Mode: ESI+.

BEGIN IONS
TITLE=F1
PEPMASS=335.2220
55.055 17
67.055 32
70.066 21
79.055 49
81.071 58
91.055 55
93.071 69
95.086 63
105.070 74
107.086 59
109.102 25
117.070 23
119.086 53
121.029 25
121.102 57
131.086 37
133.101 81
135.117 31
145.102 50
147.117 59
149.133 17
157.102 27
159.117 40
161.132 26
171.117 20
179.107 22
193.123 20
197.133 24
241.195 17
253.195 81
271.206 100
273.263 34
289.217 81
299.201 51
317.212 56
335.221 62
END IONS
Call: Mass differences fit H2O to 317.212, 2 H2O to 299.201, CH2O2 to 289.217, CH2O2 + H2O to 271.206. Low-mass fragments fit 171.117 C13H15+, 159.117 C12H15+, 157.102 C12H13+, 149.133 C11H17+, 147.117 C11H15+, 145.102 C11H13+, 135.117 C10H15+, 133.101 C10H13+, 131.086 C10H11+, 121.102 C9H13+, 119.086 C9H11+, 117.070 C9H9+, 109.102 C8H13+, 107.086 C8H11+, 105.070 C8H9+, 95.086 C7H11+, 93.071 C7H9+, 91.055 C7H7+, 81.071 C6H9+. Energy setting: 27.5.

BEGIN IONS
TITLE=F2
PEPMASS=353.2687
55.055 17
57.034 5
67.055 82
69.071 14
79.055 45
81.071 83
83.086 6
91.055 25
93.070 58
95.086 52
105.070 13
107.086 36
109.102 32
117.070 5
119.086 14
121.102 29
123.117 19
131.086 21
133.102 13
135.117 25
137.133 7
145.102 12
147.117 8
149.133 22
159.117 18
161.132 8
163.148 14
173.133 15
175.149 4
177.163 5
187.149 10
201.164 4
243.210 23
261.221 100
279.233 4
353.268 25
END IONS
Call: A weak lead: MG 18:3, C21H36O4, [M+H]+. Energy setting: 27.5.
Peak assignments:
  m/z 353.268 C21H37O4+ precursor
  m/z 279.233 C18H31O2+ (C3H6O2 lost)
  m/z 261.221 C18H29O+ (C3H8O3 lost)
  m/z 187.149 C14H19+
  m/z 177.163 C13H21+
  m/z 173.133 C13H17+
  m/z 163.148 C12H19+
  m/z 161.132 C12H17+
  m/z 159.117 C12H15+
  m/z 149.133 C11H17+
  m/z 147.117 C11H15+
  m/z 145.102 C11H13+
  m/z 137.133 C10H17+
  m/z 135.117 C10H15+
  m/z 133.102 C10H13+
  m/z 131.086 C10H11+
  m/z 123.117 C9H15+
  m/z 121.102 C9H13+
  m/z 119.086 C9H11+
  m/z 117.070 C9H9+
  m/z 109.102 C8H13+
  m/z 107.086 C8H11+
  m/z 105.070 C8H9+
  m/z 95.086 C7H11+
  m/z 93.070 C7H9+
  m/z 91.055 C7H7+
  m/z 83.086 C6H11+
  m/z 81.071 C6H9+
  m/z 79.055 C6H7+
  m/z 69.071 C5H9+
  m/z 67.055 C5H7+
  m/z 57.034 C3H5O+
  m/z 55.055 C4H7+

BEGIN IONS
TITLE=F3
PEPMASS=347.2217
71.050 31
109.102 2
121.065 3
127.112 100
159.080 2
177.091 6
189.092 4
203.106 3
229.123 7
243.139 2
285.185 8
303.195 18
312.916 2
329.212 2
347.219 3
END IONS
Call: Likely formula C21H30O4 ([M+H]+, ion C21H31O4+). Energy setting: 27.5.
Peak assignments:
  m/z 229.123 C15H17O2+
  m/z 189.092 C12H13O2+
  m/z 177.091 C11H13O2+
  m/z 127.112 C8H15O+
  m/z 71.050 C4H7O+

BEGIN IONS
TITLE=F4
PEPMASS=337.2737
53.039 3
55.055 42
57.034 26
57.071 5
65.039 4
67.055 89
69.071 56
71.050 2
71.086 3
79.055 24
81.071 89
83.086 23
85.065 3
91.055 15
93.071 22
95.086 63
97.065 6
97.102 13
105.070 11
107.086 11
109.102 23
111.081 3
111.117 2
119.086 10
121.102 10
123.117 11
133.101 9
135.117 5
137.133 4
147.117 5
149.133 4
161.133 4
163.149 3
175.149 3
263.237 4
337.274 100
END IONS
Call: Probably MG 18:2, C21H38O4, as [M+H-H2O]+. Energy setting: 27.5.
Peak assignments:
  m/z 337.274 C21H37O3+ precursor
  m/z 263.237 C18H31O+ (C3H6O2 lost)
  m/z 161.133 C12H17+
  m/z 149.133 C11H17+
  m/z 147.117 C11H15+
  m/z 137.133 C10H17+
  m/z 135.117 C10H15+
  m/z 133.101 C10H13+
  m/z 123.117 C9H15+
  m/z 121.102 C9H13+
  m/z 119.086 C9H11+
  m/z 109.102 C8H13+
  m/z 107.086 C8H11+
  m/z 105.070 C8H9+
  m/z 97.102 C7H13+
  m/z 97.065 C6H9O+
  m/z 95.086 C7H11+
  m/z 93.071 C7H9+
  m/z 91.055 C7H7+
  m/z 83.086 C6H11+
  m/z 81.071 C6H9+
  m/z 79.055 C6H7+
  m/z 69.071 C5H9+
  m/z 67.055 C5H7+
  m/z 57.071 C4H9+
  m/z 57.034 C3H5O+
  m/z 55.055 C4H7+

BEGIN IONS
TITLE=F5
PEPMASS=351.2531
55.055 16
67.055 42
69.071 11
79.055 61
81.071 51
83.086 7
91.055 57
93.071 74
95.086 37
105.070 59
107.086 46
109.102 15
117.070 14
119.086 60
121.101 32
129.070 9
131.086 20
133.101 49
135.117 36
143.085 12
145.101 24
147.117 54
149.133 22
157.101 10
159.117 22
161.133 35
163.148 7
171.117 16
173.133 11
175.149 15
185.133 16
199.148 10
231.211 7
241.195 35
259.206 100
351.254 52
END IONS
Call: Likely formula C21H34O4 ([M+H]+, ion C21H35O4+). Energy setting: 27.5.
Peak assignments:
  m/z 351.254 C21H35O4+ precursor
  m/z 259.206 C18H27O+ (C3H8O3 lost)
  m/z 241.195 C18H25+
  m/z 231.211 C17H27+
  m/z 185.133 C14H17+
  m/z 175.149 C13H19+
  m/z 173.133 C13H17+
  m/z 171.117 C13H15+
  m/z 163.148 C12H19+
  m/z 161.133 C12H17+
  m/z 159.117 C12H15+
  m/z 157.101 C12H13+
  m/z 149.133 C11H17+
  m/z 147.117 C11H15+
  m/z 145.101 C11H13+
  m/z 143.085 C11H11+
  m/z 135.117 C10H15+
  m/z 133.101 C10H13+
  m/z 131.086 C10H11+
  m/z 129.070 C10H9+
  m/z 121.101 C9H13+
  m/z 119.086 C9H11+
  m/z 117.070 C9H9+
  m/z 109.102 C8H13+
  m/z 107.086 C8H11+
  m/z 105.070 C8H9+
  m/z 95.086 C7H11+
  m/z 93.071 C7H9+
  m/z 91.055 C7H7+
  m/z 83.086 C6H11+
  m/z 81.071 C6H9+
  m/z 79.055 C6H7+
  m/z 69.071 C5H9+
  m/z 67.055 C5H7+
  m/z 55.055 C4H7+

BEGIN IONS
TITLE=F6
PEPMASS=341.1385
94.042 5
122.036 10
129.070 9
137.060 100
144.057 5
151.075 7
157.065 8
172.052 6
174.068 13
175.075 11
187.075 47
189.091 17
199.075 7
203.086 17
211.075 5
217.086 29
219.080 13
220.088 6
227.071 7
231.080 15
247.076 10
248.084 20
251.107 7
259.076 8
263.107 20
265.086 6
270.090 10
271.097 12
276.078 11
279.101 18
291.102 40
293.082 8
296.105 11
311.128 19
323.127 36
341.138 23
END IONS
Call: Likely pinoresinol, COc1cc(C2OCC3C(c4ccc(O)c(OC)c4)OCC23)ccc1O (C20H22O6, [M+H-H2O]+). Energy setting: 27.5.
Peak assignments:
  m/z 341.138 C20H21O5+ precursor
  m/z 311.128 C19H19O4+ (CH2O lost)
  m/z 296.105 C18H16O4+•
  m/z 293.082 C18H13O4+ (C2H8O lost)
  m/z 291.102 C19H15O3+ (CH6O2 lost)
  m/z 276.078 C18H12O3+•
  m/z 271.097 C16H15O4+ (C4H6O lost)
  m/z 270.090 C16H14O4+•
  m/z 265.086 C17H13O3+ (C3H8O2 lost)
  m/z 263.107 C18H15O2+ (C2H6O3 lost)
  m/z 259.076 C18H11O2+ (C2H10O3 lost)
  m/z 251.107 C17H15O2+ (C3H6O3 lost)
  m/z 248.084 C17H12O2+•
  m/z 247.076 C17H11O2+ (C3H10O3 lost)
  m/z 227.071 C14H11O3+
  m/z 219.080 C16H11O+
  m/z 217.086 C13H13O3+
  m/z 211.075 C14H11O2+
  m/z 203.086 C16H11+
  m/z 199.075 C13H11O2+
  m/z 189.091 C12H13O2+
  m/z 187.075 C12H11O2+
  m/z 175.075 C11H11O2+
  m/z 174.068 C11H10O2+•
  m/z 157.065 C11H9O+
  m/z 151.075 C9H11O2+
  m/z 137.060 C8H9O2+
  m/z 129.070 C10H9+
  m/z 122.036 C7H6O2+•
Candidates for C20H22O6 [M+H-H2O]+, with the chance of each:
  pinoresinol, COc1cc(C2OCC3C(c4ccc(O)c(OC)c4)OCC23)ccc1O, p=0.71
  COc1cc(C2c3cc(O)c(OC)cc3CC3C(O)OCC23)ccc1O, p=0.08
  COc1cc(C2c3cc(O)c(OC)cc3C(O)C3COCC23)ccc1O, p=0.07
  other, p=0.14

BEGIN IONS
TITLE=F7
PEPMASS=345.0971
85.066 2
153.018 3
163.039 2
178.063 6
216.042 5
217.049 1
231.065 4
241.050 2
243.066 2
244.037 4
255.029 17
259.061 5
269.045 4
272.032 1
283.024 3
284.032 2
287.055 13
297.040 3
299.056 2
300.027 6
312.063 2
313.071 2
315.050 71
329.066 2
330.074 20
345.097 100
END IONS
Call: Composition C18H17O7+; not identified further. Energy setting: 27.5.

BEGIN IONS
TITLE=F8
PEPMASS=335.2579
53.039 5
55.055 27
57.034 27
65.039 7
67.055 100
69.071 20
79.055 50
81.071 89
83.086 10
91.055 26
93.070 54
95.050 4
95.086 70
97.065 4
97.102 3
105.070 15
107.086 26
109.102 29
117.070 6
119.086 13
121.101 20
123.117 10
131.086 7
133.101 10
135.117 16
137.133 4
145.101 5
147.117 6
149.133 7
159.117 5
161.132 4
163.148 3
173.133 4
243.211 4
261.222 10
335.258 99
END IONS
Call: A weak lead: MG 18:3, C21H36O4, [M+H-H2O]+. Energy setting: 27.5.
Peak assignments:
  m/z 335.258 C21H35O3+ precursor
  m/z 261.222 C18H29O+ (C3H6O2 lost)
  m/z 173.133 C13H17+
  m/z 161.132 C12H17+
  m/z 159.117 C12H15+
  m/z 149.133 C11H17+
  m/z 147.117 C11H15+
  m/z 145.101 C11H13+
  m/z 135.117 C10H15+
  m/z 133.101 C10H13+
  m/z 131.086 C10H11+
  m/z 123.117 C9H15+
  m/z 121.101 C9H13+
  m/z 119.086 C9H11+
  m/z 117.070 C9H9+
  m/z 109.102 C8H13+
  m/z 107.086 C8H11+
  m/z 105.070 C8H9+
  m/z 95.086 C7H11+
  m/z 93.070 C7H9+
  m/z 91.055 C7H7+
  m/z 83.086 C6H11+
  m/z 81.071 C6H9+
  m/z 79.055 C6H7+
  m/z 69.071 C5H9+
  m/z 67.055 C5H7+
  m/z 65.039 C5H5+
  m/z 57.034 C3H5O+
  m/z 55.055 C4H7+
  m/z 53.039 C4H5+

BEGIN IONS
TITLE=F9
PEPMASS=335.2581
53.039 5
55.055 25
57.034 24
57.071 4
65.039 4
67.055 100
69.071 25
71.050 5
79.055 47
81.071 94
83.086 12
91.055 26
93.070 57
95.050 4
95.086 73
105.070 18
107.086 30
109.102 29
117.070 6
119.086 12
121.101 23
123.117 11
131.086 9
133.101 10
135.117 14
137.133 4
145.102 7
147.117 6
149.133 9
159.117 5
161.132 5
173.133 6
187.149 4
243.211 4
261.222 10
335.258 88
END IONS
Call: A weak lead: MG 18:3, C21H36O4, [M+H-H2O]+. Energy setting: 27.5.
Peak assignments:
  m/z 335.258 C21H35O3+ precursor
  m/z 261.222 C18H29O+ (C3H6O2 lost)
  m/z 243.211 C18H27+ (C3H8O3 lost)
  m/z 173.133 C13H17+
  m/z 161.132 C12H17+
  m/z 159.117 C12H15+
  m/z 149.133 C11H17+
  m/z 147.117 C11H15+
  m/z 145.102 C11H13+
  m/z 135.117 C10H15+
  m/z 133.101 C10H13+
  m/z 131.086 C10H11+
  m/z 123.117 C9H15+
  m/z 121.101 C9H13+
  m/z 119.086 C9H11+
  m/z 117.070 C9H9+
  m/z 109.102 C8H13+
  m/z 107.086 C8H11+
  m/z 105.070 C8H9+
  m/z 95.086 C7H11+
  m/z 95.050 C6H7O+
  m/z 93.070 C7H9+
  m/z 91.055 C7H7+
  m/z 83.086 C6H11+
  m/z 81.071 C6H9+
  m/z 79.055 C6H7+
  m/z 71.050 C4H7O+
  m/z 69.071 C5H9+
  m/z 67.055 C5H7+
  m/z 57.034 C3H5O+
  m/z 55.055 C4H7+
  m/z 53.039 C4H5+

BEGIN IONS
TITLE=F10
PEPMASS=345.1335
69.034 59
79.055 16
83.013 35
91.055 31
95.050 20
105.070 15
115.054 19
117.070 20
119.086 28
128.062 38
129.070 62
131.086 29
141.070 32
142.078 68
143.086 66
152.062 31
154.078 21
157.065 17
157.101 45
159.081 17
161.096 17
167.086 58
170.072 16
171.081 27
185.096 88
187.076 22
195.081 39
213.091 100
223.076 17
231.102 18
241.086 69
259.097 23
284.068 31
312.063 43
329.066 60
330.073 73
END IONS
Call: Likely formula C19H20O6 ([M+H]+, ion C19H21O6+). Energy setting: 27.5.
Peak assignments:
  m/z 284.068 C16H12O5+•
  m/z 259.097 C15H15O4+ (C4H6O2 lost)
  m/z 241.086 C15H13O3+
  m/z 231.102 C14H15O3+
  m/z 223.076 C15H11O2+
  m/z 213.091 C14H13O2+
  m/z 195.081 C14H11O+
  m/z 187.076 C12H11O2+
  m/z 185.096 C13H13O+
  m/z 171.081 C12H11O+
  m/z 170.072 C12H10O+•
  m/z 167.086 C13H11+
  m/z 161.096 C11H13O+
  m/z 159.081 C11H11O+
  m/z 157.101 C12H13+
  m/z 157.065 C11H9O+
  m/z 154.078 C12H10+•
  m/z 152.062 C12H8+•
  m/z 143.086 C11H11+
  m/z 142.078 C11H10+•
  m/z 141.070 C11H9+
  m/z 131.086 C10H11+
  m/z 129.070 C10H9+
  m/z 128.062 C10H8+•
  m/z 119.086 C9H11+
  m/z 117.070 C9H9+
  m/z 115.054 C9H7+
  m/z 105.070 C8H9+
  m/z 95.050 C6H7O+
  m/z 91.055 C7H7+
  m/z 83.013 C4H3O2+
  m/z 79.055 C6H7+
  m/z 69.034 C4H5O+
Candidates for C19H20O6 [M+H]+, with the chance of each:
  4,15-Isoatriplicolide methylacrylate, C=C(C)C(=O)OC1CC2(C)OC(=CC2=O)C(=C)CC2OC(=O)C(=C)C12, p=0.48
  C=C1C(=O)OC2CC3=CC(CC(C)=CC(OC(=O)C=CC)C12)OC3=O, p=0.05
  C=C(C)C(=O)OC1C=C(C)CC2C=C(CC3OC(=O)C(=C)C13)C(=O)O2, p=0.04
  C=C1C(=O)OC2CC3=CC(CC(C)=CC(OC(=O)C4CC4)C12)OC3=O, p=0.03
  other, p=0.40

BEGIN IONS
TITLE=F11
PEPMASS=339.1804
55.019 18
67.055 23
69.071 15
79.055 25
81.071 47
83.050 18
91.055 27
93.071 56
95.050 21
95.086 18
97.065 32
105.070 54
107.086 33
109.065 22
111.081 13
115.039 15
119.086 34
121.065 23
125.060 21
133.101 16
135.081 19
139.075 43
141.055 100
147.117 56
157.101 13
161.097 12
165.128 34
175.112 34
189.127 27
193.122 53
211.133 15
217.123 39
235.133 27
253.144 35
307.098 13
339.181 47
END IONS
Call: Likely formula C18H26O6 ([M+H]+, ion C18H27O6+). Energy setting: 27.5.
Peak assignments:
  m/z 339.181 C18H27O6+ precursor
  m/z 253.144 C14H21O4+ (C4H6O2 lost)
  m/z 235.133 C14H19O3+
  m/z 217.123 C14H17O2+
  m/z 211.133 C12H19O3+
  m/z 193.122 C12H17O2+
  m/z 189.127 C13H17O+
  m/z 175.112 C12H15O+
  m/z 165.128 C11H17O+
  m/z 161.097 C11H13O+
  m/z 157.101 C12H13+
  m/z 147.117 C11H15+
  m/z 141.055 C7H9O3+
  m/z 139.075 C8H11O2+
  m/z 135.081 C9H11O+
  m/z 133.101 C10H13+
  m/z 125.060 C7H9O2+
  m/z 121.065 C8H9O+
  m/z 119.086 C9H11+
  m/z 115.039 C5H7O3+
  m/z 111.081 C7H11O+
  m/z 109.065 C7H9O+
  m/z 107.086 C8H11+
  m/z 105.070 C8H9+
  m/z 97.065 C6H9O+
  m/z 95.086 C7H11+
  m/z 95.050 C6H7O+
  m/z 93.071 C7H9+
  m/z 91.055 C7H7+
  m/z 83.050 C5H7O+
  m/z 81.071 C6H9+
  m/z 79.055 C6H7+
  m/z 69.071 C5H9+
  m/z 67.055 C5H7+
  m/z 55.019 C3H3O+

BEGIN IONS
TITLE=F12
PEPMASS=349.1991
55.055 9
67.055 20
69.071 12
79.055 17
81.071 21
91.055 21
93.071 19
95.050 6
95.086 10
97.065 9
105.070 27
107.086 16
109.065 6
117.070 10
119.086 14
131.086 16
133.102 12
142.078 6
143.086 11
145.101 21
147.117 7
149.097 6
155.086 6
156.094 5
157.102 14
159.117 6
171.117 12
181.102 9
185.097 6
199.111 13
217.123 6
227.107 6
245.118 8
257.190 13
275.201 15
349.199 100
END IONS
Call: Tentative composition C18H30NaO5+. This spectrum alone may not be enough to confirm it. Energy setting: 27.5.
Peak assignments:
  m/z 349.199 C18H30NaO5+ precursor
  m/z 275.201 C18H27O2+ (H3NaO3 lost)
  m/z 257.190 C18H25O+ (H5NaO4 lost)
  m/z 185.097 C13H13O+
  m/z 181.102 C14H13+
  m/z 171.117 C13H15+
  m/z 159.117 C12H15+
  m/z 157.102 C12H13+
  m/z 156.094 C12H12+•
  m/z 155.086 C12H11+
  m/z 149.097 C10H13O+
  m/z 147.117 C11H15+
  m/z 145.101 C11H13+
  m/z 143.086 C11H11+
  m/z 142.078 C11H10+•
  m/z 133.102 C10H13+
  m/z 131.086 C10H11+
  m/z 119.086 C9H11+
  m/z 117.070 C9H9+
  m/z 109.065 C7H9O+
  m/z 107.086 C8H11+
  m/z 105.070 C8H9+
  m/z 97.065 C6H9O+
  m/z 95.086 C7H11+
  m/z 95.050 C6H7O+
  m/z 93.071 C7H9+
  m/z 91.055 C7H7+
  m/z 81.071 C6H9+
  m/z 79.055 C6H7+
  m/z 69.071 C5H9+
  m/z 67.055 C5H7+
  m/z 55.055 C4H7+

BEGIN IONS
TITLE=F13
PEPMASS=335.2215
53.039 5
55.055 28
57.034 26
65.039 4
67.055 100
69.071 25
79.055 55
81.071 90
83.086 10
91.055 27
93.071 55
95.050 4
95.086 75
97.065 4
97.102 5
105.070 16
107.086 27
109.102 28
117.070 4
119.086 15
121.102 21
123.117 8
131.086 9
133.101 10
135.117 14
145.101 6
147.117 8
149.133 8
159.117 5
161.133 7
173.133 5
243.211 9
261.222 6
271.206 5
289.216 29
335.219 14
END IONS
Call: Mass differences fit CH2O2 to 289.216. Low-mass fragments fit 161.133 C12H17+, 149.133 C11H17+, 147.117 C11H15+, 135.117 C10H15+, 133.101 C10H13+, 131.086 C10H11+, 123.117 C9H15+, 121.102 C9H13+, 119.086 C9H11+, 109.102 C8H13+, 107.086 C8H11+, 105.070 C8H9+, 95.086 C7H11+, 93.071 C7H9+, 91.055 C7H7+, 83.086 C6H11+, 81.071 C6H9+, 79.055 C6H7+. Energy setting: 27.5.

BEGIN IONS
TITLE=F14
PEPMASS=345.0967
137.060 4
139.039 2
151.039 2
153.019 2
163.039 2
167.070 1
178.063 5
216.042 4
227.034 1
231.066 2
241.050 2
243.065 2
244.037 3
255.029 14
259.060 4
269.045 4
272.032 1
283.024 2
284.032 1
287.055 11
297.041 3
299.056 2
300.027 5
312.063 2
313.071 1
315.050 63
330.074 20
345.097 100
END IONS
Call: [M+H]+ of C18H16O7; a weak lead is 7-demethylrobustigenin, COc1cc(OC)c(-c2coc3cc(O)cc(O)c3c2=O)cc1OC or something close to it. Energy setting: 27.5.
Peak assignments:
  m/z 345.097 C18H17O7+ precursor
  m/z 330.074 C17H14O7+•
  m/z 315.050 C16H11O7+ (C2H6 lost)
  m/z 297.041 C16H9O6+ (C2H8O lost)
  m/z 287.055 C15H11O6+ (C3H6O lost)
  m/z 269.045 C15H9O5+ (C3H8O2 lost)
  m/z 259.060 C14H11O5+ (C4H6O2 lost)
  m/z 137.060 C8H9O2+
Candidates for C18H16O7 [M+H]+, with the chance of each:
  7-demethylrobustigenin, COc1cc(OC)c(-c2coc3cc(O)cc(O)c3c2=O)cc1OC, p=0.42
  other, p=0.58

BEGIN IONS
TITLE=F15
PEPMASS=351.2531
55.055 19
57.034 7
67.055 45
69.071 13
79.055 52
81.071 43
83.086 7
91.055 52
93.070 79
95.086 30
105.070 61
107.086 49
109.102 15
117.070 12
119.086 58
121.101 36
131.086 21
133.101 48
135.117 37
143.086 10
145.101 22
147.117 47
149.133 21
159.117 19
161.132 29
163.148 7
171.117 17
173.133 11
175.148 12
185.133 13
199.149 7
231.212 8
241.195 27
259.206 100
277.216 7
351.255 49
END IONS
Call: A weak lead: MG 18:4, C21H34O4, [M+H]+. Energy setting: 27.5.
Peak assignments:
  m/z 351.255 C21H35O4+ precursor
  m/z 277.216 C18H29O2+ (C3H6O2 lost)
  m/z 259.206 C18H27O+ (C3H8O3 lost)
  m/z 241.195 C18H25+
  m/z 231.212 C17H27+
  m/z 185.133 C14H17+
  m/z 175.148 C13H19+
  m/z 173.133 C13H17+
  m/z 171.117 C13H15+
  m/z 163.148 C12H19+
  m/z 161.132 C12H17+
  m/z 159.117 C12H15+
  m/z 149.133 C11H17+
  m/z 147.117 C11H15+
  m/z 145.101 C11H13+
  m/z 143.086 C11H11+
  m/z 135.117 C10H15+
  m/z 133.101 C10H13+
  m/z 131.086 C10H11+
  m/z 121.101 C9H13+
  m/z 119.086 C9H11+
  m/z 117.070 C9H9+
  m/z 109.102 C8H13+
  m/z 107.086 C8H11+
  m/z 105.070 C8H9+
  m/z 95.086 C7H11+
  m/z 93.070 C7H9+
  m/z 91.055 C7H7+
  m/z 83.086 C6H11+
  m/z 81.071 C6H9+
  m/z 79.055 C6H7+
  m/z 69.071 C5H9+
  m/z 67.055 C5H7+
  m/z 57.034 C3H5O+
  m/z 55.055 C4H7+

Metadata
Organism listed for the study: Helianthus annuus
Instrument: Q Exactive
Dataset: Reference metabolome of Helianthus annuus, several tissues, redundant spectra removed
